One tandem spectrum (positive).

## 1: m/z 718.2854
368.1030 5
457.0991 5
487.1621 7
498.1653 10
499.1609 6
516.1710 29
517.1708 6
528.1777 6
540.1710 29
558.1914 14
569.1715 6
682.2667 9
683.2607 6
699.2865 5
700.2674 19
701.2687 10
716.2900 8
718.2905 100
Neutral losses: 2 H2O to 682.2667. Observed at 2.5 min.

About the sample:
Organism listed for the study: Colostethus panamansis
Acquired on: maXis
Sample: medium: R2A broth; setting: dorsal skin; extract: ethyl acetate
Project: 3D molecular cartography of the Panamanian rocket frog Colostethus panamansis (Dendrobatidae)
